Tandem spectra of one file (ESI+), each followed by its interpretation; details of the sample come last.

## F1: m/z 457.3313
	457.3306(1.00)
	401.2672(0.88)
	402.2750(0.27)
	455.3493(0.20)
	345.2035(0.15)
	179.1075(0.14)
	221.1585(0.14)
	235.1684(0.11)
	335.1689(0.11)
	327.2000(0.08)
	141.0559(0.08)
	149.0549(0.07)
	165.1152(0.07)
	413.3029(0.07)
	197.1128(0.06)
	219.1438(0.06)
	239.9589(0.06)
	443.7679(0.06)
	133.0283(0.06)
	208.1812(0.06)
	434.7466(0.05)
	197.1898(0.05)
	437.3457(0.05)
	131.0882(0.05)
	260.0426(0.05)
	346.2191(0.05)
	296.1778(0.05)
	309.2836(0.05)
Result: Best ion formula, uncertain: C29H45O4+. RT = 11.0 min

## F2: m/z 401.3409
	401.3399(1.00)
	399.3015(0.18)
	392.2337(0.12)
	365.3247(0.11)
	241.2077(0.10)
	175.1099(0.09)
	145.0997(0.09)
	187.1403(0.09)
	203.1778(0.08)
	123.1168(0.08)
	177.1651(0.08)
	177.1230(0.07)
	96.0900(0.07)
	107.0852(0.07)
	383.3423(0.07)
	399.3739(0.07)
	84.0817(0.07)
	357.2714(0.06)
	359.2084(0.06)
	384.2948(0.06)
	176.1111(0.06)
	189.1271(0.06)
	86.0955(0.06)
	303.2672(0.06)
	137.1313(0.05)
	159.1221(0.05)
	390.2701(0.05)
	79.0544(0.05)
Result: Fragments with one fitting formula: 123.1168 C9H15+, 107.0852 C8H11+, 79.0544 C6H7+. No confident formula. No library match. RT = 11.0 min

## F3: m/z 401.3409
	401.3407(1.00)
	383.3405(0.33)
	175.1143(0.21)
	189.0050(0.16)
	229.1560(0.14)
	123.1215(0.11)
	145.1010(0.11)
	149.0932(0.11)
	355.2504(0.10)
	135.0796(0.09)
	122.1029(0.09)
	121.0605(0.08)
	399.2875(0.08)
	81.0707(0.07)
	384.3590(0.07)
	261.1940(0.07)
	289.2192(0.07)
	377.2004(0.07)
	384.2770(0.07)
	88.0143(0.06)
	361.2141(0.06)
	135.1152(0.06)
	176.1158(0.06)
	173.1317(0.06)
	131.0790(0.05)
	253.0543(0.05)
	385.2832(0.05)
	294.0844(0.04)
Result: Best ion formula, uncertain: C27H45O2+. RT = 11.1 min

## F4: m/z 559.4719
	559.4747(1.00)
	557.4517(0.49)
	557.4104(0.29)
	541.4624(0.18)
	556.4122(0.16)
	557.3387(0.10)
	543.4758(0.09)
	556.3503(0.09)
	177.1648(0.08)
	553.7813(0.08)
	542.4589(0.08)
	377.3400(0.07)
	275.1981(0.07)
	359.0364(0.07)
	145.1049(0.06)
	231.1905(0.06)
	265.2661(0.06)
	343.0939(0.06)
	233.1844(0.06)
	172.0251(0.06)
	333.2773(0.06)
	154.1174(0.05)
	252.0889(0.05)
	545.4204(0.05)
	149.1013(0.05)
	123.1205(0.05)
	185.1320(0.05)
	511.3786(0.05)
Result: Best ion formula, uncertain: C36H63O4+. RT = 11.1 min

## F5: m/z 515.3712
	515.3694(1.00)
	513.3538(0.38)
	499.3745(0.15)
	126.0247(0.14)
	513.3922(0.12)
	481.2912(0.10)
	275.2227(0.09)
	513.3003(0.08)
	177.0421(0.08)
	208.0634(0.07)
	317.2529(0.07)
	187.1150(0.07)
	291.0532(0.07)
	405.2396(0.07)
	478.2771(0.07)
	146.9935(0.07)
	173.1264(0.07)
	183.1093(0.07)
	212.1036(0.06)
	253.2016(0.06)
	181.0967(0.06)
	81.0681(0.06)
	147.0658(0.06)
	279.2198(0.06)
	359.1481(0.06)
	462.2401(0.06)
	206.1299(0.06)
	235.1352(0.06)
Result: Best ion formula, uncertain: C30H52NaO5+. This scan alone may not settle the call. RT = 11.1 min

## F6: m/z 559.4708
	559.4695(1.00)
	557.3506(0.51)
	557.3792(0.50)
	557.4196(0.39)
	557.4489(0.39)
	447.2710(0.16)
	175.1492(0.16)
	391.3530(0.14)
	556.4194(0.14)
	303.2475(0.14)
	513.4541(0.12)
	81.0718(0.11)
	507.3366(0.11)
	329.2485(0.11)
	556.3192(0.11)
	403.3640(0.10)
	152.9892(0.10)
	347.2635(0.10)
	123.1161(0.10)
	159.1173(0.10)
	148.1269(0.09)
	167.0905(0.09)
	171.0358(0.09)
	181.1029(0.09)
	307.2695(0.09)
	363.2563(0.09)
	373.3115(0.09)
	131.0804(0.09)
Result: Best ion formula, uncertain: C36H63O4+. This scan alone may not settle the call. Much of the strong signal is not assigned to this ion. RT = 11.1 min

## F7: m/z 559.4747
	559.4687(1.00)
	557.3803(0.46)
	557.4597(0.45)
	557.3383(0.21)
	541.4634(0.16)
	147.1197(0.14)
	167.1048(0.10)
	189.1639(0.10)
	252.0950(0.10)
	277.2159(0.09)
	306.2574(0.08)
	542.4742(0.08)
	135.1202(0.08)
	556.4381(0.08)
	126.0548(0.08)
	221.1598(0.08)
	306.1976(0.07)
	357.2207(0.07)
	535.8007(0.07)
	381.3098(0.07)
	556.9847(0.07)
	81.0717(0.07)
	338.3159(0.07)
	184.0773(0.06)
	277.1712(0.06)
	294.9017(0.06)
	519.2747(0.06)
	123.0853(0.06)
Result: Losses from the precursor: H2O to 541.4634. Fragments with one fitting formula: 126.0548 C6H8NO2+. No confident formula. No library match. RT = 11.1 min

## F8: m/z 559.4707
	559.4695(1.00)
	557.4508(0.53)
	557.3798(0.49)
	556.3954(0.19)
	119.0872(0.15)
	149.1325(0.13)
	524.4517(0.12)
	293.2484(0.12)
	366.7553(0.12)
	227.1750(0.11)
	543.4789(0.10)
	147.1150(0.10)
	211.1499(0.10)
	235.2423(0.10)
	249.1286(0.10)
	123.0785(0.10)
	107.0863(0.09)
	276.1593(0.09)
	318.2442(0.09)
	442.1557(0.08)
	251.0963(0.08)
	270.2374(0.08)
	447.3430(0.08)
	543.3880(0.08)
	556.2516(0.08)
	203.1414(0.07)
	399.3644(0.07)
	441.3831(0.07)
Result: Best ion formula, uncertain: C36H63O4+. This scan alone may not settle the call. RT = 11.2 min

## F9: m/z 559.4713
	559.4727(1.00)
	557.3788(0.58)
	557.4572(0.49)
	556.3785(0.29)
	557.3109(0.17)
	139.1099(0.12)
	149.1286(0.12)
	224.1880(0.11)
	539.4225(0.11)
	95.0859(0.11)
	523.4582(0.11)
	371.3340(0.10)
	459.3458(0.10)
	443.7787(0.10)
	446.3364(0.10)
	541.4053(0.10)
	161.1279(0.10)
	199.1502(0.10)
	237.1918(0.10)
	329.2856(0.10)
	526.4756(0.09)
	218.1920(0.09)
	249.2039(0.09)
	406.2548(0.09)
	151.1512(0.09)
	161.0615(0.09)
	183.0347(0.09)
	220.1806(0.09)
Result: Best ion formula, uncertain: C36H63O4+. RT = 11.2 min

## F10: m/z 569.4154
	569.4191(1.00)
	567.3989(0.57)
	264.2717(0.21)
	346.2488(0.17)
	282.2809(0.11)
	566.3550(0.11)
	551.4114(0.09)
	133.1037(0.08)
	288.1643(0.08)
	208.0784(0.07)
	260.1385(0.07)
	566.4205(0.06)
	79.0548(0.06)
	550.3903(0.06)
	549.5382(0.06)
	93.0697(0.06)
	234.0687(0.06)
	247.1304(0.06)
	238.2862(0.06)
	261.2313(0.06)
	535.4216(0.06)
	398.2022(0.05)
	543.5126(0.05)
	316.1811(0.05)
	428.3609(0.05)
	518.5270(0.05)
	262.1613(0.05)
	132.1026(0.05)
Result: Best ion formula, uncertain: C34H58NaO5+. Another ion of the same compound would help confirm this. RT = 11.2 min

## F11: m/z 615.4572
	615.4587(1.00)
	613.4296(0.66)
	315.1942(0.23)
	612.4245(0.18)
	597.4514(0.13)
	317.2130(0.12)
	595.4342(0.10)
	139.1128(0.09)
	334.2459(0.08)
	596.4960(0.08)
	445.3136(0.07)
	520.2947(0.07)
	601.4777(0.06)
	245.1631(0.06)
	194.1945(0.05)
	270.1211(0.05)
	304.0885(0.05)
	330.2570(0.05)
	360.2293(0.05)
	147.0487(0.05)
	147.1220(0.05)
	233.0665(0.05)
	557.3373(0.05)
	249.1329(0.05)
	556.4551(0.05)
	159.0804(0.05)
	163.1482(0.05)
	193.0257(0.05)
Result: Best ion formula, uncertain: C36H64NaO6+. This scan alone may not settle the call. RT = 11.2 min

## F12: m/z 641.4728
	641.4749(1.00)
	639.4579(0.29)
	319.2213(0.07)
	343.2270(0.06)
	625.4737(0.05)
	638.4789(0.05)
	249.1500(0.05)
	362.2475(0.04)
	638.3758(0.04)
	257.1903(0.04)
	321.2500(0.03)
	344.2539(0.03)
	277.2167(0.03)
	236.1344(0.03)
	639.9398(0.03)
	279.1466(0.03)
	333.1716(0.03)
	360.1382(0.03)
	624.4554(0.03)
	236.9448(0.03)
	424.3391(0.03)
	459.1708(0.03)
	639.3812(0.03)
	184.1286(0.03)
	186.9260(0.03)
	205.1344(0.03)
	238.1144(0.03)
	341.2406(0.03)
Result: Best ion formula, uncertain: C38H66NaO6+. Another ion of the same compound would help confirm this. RT = 11.2 min

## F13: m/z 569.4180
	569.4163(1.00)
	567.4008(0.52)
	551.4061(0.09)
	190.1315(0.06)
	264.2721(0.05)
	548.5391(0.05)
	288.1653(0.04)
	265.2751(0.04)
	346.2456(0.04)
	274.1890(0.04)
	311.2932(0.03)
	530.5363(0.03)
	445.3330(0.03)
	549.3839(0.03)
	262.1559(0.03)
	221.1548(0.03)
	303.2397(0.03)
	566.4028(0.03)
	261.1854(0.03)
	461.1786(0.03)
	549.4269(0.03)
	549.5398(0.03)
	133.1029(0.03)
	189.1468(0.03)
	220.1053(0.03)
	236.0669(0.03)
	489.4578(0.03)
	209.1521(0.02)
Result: Best ion formula, uncertain: C34H58NaO5+. Another ion of the same compound would help confirm this. RT = 11.2 min

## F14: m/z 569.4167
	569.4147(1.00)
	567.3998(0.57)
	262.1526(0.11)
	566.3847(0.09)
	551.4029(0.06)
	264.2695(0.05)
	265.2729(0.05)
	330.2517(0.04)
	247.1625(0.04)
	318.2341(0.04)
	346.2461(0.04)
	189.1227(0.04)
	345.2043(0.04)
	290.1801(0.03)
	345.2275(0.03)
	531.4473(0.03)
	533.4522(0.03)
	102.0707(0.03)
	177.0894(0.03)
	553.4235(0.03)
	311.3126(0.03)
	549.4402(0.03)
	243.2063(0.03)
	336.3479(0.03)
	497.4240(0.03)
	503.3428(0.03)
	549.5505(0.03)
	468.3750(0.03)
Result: Best ion formula, uncertain: C34H58NaO5+. Another ion of the same compound would help confirm this. RT = 11.2 min

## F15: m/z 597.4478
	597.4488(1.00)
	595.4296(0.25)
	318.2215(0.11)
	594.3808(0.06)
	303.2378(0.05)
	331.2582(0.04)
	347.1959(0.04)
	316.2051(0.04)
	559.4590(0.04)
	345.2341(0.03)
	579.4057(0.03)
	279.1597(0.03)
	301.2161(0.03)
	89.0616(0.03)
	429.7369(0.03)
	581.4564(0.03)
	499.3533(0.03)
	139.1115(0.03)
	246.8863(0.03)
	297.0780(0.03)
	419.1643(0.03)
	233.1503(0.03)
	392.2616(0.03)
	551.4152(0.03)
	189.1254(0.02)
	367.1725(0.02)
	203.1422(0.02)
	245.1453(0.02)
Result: Best ion formula, uncertain: C36H62NaO5+. Another ion of the same compound would help confirm this. RT = 11.2 min

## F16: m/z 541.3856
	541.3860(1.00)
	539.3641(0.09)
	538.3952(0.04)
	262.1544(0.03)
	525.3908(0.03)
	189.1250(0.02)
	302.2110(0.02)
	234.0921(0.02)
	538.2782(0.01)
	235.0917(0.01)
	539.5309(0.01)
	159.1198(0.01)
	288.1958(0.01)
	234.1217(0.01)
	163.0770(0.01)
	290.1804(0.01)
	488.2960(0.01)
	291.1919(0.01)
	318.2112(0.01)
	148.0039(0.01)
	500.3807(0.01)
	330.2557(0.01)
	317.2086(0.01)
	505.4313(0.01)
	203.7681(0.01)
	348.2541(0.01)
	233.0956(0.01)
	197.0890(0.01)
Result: Best ion formula, uncertain: C32H54NaO5+. Another ion of the same compound would help confirm this. RT = 11.2 min

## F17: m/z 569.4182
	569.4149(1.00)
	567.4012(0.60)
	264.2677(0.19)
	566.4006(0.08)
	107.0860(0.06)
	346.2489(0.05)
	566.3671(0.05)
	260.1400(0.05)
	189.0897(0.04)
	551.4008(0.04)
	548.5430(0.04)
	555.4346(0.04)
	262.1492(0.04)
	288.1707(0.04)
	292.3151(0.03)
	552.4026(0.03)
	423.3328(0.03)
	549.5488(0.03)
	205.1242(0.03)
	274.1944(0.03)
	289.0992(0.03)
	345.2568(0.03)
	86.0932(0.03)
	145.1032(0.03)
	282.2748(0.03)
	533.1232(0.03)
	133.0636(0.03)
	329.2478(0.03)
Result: Best ion formula, uncertain: C34H58NaO5+. Another ion of the same compound would help confirm this. RT = 11.2 min

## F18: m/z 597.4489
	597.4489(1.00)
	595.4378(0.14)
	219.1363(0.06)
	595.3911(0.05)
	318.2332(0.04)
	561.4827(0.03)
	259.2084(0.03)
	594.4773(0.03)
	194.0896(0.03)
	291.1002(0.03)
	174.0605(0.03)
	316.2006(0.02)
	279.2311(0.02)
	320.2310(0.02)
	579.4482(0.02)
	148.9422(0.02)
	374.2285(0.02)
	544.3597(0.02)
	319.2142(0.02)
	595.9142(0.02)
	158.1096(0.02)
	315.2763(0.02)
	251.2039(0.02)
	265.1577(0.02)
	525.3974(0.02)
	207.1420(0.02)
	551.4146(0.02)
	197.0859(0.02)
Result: Best ion formula, uncertain: C38H61O5+. This scan alone may not settle the call. RT = 11.3 min

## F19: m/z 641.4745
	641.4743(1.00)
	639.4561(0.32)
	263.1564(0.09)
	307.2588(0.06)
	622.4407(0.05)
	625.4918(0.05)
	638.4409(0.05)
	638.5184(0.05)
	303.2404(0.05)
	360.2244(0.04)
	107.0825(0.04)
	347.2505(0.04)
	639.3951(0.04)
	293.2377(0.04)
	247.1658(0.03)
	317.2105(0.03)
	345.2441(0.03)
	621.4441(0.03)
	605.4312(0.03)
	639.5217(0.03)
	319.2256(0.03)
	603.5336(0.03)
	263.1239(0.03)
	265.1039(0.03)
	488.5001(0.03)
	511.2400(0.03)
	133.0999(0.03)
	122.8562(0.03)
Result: Best ion formula, uncertain: C40H65O6+. This scan alone may not settle the call. RT = 11.3 min

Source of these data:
Sample origin: Mus musculus
Acquired on: maXis
Study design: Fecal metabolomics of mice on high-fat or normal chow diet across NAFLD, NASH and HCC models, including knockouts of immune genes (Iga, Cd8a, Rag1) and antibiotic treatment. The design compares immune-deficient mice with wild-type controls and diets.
Run details: method: reverse phase C18, ESI positive, maXis Impact HD; extract: ethanol-water (9:1); time: 6 months; material: feces; strain: C57Bl/6; antibiotics: ampicillin, vancomycin, neomycin, metronidazole; treatment: high-fat diet; health: NASH, obesity, ABX
Study: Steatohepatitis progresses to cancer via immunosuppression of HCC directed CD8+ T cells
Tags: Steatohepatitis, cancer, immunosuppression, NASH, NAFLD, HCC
